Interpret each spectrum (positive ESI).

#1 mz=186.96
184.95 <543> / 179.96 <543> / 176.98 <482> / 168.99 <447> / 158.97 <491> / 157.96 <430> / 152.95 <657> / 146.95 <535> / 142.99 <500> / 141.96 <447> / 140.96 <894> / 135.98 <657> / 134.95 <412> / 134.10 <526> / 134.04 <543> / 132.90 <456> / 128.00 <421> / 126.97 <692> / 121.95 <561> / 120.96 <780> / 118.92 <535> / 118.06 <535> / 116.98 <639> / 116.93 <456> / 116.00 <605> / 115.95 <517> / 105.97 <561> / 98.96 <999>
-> Reads as inorganic or metal-containing ion. Confidence 0.65. RT = 99 s

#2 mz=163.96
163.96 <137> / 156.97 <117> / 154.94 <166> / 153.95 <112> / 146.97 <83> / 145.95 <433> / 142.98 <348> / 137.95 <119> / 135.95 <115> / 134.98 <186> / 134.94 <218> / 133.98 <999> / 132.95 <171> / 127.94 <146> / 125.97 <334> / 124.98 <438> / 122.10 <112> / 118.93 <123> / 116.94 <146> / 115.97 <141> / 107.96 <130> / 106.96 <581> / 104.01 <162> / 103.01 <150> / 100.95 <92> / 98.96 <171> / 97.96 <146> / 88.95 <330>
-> Reads as inorganic or metal-containing ion. Confidence 0.80. RT = 104 s

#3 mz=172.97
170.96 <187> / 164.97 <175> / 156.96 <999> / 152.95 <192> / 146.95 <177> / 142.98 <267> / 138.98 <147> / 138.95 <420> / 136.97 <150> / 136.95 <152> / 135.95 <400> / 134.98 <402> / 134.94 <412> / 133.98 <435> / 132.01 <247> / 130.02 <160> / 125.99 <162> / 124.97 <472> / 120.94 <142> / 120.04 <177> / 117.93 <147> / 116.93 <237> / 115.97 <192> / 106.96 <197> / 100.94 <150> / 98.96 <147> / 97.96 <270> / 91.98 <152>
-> Reads as inorganic or metal-containing ion. Confidence 0.65. RT = 104 s

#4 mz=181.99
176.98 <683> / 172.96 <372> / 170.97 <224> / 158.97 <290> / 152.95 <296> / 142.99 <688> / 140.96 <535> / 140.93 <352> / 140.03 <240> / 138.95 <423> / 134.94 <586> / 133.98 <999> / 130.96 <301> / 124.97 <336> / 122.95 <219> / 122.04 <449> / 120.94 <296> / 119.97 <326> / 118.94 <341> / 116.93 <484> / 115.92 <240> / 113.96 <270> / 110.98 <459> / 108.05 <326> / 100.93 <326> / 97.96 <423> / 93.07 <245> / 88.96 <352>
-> Reads as inorganic or metal-containing ion. Confidence 0.65. RT = 93 s

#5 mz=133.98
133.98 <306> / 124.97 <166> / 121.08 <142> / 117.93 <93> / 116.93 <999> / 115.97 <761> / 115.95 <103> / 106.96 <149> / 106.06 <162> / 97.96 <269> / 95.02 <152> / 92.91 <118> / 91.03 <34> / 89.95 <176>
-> Reads as inorganic or metal-containing ion. Confidence 0.80. RT = 100 s

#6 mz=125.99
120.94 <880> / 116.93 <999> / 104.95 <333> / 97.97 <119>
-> Reads as inorganic or metal-containing ion. Confidence 0.65. RT = 94 s

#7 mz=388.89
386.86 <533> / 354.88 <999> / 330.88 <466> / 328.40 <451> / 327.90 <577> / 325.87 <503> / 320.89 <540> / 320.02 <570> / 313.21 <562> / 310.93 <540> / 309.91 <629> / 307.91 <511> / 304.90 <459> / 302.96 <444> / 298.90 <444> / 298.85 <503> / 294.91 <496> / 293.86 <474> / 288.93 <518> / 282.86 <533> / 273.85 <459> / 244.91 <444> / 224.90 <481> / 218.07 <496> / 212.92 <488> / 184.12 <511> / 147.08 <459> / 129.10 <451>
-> Reads as inorganic or metal-containing ion. Confidence 0.65. RT = 97 s

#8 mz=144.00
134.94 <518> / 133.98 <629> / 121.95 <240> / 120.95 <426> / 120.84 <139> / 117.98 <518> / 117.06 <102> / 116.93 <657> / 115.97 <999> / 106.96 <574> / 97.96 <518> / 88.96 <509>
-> Reads as inorganic or metal-containing ion. Confidence 0.80. RT = 96 s

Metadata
Sample origin: Homo sapiens
Mass spectrometer: maXis
Method: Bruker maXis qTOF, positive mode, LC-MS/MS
Clinical group: cystic fibrosis
Extract: ethyl acetate then methanol
Material: sputum
Study: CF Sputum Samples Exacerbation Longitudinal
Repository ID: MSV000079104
